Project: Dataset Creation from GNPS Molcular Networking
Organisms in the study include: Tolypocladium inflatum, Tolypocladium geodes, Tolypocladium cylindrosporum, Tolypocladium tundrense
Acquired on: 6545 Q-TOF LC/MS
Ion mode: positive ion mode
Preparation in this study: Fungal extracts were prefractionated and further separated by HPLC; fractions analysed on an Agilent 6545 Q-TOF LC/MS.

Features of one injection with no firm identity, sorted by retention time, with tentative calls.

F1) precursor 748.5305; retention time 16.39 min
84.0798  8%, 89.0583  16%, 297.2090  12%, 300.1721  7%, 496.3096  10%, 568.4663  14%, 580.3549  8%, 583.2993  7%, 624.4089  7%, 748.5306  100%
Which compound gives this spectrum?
Precursor loses C6H12O6 to 568.4663. Fragments with one fitting formula: 84.0798 C5H10N+. Possible markers: 84.0798 (lysine or pipecolate immonium).

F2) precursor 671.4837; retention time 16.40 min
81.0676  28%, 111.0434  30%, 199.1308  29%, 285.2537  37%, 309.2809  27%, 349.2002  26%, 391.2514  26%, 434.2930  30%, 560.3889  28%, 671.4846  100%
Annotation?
Not annotated.

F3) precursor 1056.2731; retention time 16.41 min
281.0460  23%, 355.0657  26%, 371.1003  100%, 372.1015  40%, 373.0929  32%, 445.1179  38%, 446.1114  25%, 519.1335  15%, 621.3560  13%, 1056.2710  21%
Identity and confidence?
Likely siloxane background ion. This scan alone may not settle the call.

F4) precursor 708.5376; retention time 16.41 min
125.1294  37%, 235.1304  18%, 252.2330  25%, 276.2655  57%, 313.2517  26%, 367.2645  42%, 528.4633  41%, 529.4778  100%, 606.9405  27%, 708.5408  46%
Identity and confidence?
Ion formula probably C41H74NO8+. This scan alone may not settle the call.

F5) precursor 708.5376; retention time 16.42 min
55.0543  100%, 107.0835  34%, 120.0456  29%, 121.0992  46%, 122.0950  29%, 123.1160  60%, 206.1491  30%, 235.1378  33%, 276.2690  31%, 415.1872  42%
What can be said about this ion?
Ion formula probably C41H74NO8+. This scan alone may not settle the call.

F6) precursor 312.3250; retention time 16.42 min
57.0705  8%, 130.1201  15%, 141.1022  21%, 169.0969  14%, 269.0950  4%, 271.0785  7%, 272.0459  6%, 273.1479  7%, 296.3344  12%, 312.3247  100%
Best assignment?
Ion formula probably C20H42NO+. This scan alone may not settle the call.

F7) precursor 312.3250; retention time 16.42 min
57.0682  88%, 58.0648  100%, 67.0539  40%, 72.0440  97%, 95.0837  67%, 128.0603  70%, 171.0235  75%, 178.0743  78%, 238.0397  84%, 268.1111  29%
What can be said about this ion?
Ion formula probably C20H42NO+. This scan alone may not settle the call. Much of the strong signal is not assigned to this ion.

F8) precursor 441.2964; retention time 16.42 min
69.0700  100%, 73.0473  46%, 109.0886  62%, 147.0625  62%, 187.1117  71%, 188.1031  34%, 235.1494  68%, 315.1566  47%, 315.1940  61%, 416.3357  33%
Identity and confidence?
Ion C26H42NaO4+, likely [M+Na]+ of C26H42O4; structure open. This ion alone may not settle the call.

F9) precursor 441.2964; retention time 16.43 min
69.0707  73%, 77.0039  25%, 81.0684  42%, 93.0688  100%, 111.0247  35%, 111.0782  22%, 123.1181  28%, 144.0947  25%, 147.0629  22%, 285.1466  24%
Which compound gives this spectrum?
[M+Na]+ of C26H42O4; a weak lead is Diisononyl phthalate, CC(C)CCCCCCOC(=O)c1ccccc1C(=O)OCCCCCCC(C)C or something close to it. This ion alone may not settle the call.

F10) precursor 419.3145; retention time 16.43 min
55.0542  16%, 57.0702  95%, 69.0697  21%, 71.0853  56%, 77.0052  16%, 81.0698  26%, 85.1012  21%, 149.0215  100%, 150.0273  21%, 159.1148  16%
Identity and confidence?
Peaks explained: 81.0698 C6H9+, 71.0853 C5H11+, 57.0702 C4H9+. Ion C26H43O4+, likely [M+H]+ of C26H42O4; structure open.
Chance of each structure for C26H42O4 [M+H]+: Diisononyl phthalate, CC(C)CCCCCCOC(=O)c1ccccc1C(=O)OCCCCCCC(C)C (24%); Octyl decyl phthalate, CCCCCCCCCCOC(=O)c1ccccc1C(=O)OCCCCCCCC (5%); Dinonyl phthalate, CCCCCCCCCOC(=O)c1ccccc1C(=O)OCCCCCCCCC (4%); none of these (67%)

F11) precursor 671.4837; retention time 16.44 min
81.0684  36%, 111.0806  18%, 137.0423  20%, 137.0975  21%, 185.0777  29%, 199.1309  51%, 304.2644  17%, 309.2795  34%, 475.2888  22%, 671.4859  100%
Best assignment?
Fragments with one fitting formula: 111.0806 C7H11O+.

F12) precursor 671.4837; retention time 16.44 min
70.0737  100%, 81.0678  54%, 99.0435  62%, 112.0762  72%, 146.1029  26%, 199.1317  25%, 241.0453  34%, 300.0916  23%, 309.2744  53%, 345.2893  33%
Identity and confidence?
Fragments with one fitting formula: 112.0762 C6H10NO+.

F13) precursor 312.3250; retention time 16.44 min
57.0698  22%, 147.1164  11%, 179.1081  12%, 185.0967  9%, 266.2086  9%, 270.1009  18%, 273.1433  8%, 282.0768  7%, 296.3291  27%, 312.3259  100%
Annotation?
Ion formula probably C20H42NO+. This scan alone may not settle the call.

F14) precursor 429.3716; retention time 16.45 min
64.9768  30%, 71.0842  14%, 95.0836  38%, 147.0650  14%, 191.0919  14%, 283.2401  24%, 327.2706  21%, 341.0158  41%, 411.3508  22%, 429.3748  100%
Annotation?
Ion formula probably C29H49O2+. This scan alone may not settle the call.

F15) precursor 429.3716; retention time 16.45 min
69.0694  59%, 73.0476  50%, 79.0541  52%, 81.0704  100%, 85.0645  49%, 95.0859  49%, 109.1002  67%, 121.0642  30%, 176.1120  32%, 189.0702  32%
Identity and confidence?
Ion formula probably C29H49O2+.
